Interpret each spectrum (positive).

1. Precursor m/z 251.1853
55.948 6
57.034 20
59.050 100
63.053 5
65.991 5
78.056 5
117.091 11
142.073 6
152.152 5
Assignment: [M+H]+ of C12H26O5; a weak lead is Tetrapropylene glycol, CC(O)COC(C)COC(C)COC(C)CO or something close to it. Class: Organooxygen compounds. Estimated probability 0.51. Retention 23 s. Energy setting: 35.
Assigned peaks: 57.034: C3H5O+; 59.050: C3H7O+; 117.091: C6H13O2+
Chance of each structure for C12H26O5 [M+H]+: 32% Tetrapropylene glycol, CC(O)COC(C)COC(C)COC(C)CO; 7% CC(O)COCC(C)OC(C)COCC(C)O; 6% 1-[2-[2-(2-hydroxypropoxy)propoxy]propoxy]propan-2-ol, CC(O)COCC(C)OCC(C)OCC(C)O; 4% 3-[3-[3-(3-hydroxypropoxy)propoxy]propoxy]propan-1-ol, OCCCOCCCOCCCOCCCO; 51% something else

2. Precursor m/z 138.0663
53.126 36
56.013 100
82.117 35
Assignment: Composition C6H8N3O+; not identified further. This scan alone may not settle the call. Estimated probability 0.96. Retention 24 s. Energy setting: 35.
Assigned peaks: 56.013: C2H2NO+ (loss of C4H6N2)

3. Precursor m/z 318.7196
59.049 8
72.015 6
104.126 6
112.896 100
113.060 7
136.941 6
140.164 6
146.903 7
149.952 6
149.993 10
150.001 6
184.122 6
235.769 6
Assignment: Reads as inorganic or metal-containing ion. Estimated probability 0.80. The spectrum may be mixed. Retention 24 s. Energy setting: 35.

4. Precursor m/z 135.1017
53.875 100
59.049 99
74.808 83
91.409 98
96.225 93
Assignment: Composition C6H15O3+; not identified further. This scan alone may not settle the call. Much of the strong signal is not assigned to this ion. Retention 26 s. Energy setting: 35.

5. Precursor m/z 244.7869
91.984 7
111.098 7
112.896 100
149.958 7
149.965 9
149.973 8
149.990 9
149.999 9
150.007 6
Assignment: Reads as inorganic or metal-containing ion. This scan alone may not settle the call. Estimated probability 0.78. Retention 27 s. Energy setting: 35.

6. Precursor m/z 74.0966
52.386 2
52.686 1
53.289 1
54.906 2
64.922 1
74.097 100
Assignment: Ion formula probably C4H12N+. Possibly formed in the source. Retention 28 s. Energy setting: 35.

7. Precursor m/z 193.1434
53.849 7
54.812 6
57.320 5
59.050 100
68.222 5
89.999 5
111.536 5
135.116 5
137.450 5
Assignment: Composition C9H21O4+; not identified further. Estimated probability 0.97. Retention 29 s. Energy setting: 35.
Assigned peaks: 59.050: C3H7O+

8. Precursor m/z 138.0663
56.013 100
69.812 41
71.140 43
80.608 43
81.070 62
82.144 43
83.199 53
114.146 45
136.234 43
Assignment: Composition C6H8N3O+; not identified further. Much of the strong signal is not assigned to this ion. Retention 29 s. Energy setting: 35.

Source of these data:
Organism or sample type: Vibrio cholerae
Acquired on: Thermo Fusion Orbitrap
Study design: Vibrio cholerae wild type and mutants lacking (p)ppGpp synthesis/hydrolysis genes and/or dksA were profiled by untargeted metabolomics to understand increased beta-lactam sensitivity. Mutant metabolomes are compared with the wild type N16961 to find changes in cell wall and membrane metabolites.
Sample metadata: material: bacterial cells; strain: N16961 background; genotype: wild type; method: hilic pos
Title: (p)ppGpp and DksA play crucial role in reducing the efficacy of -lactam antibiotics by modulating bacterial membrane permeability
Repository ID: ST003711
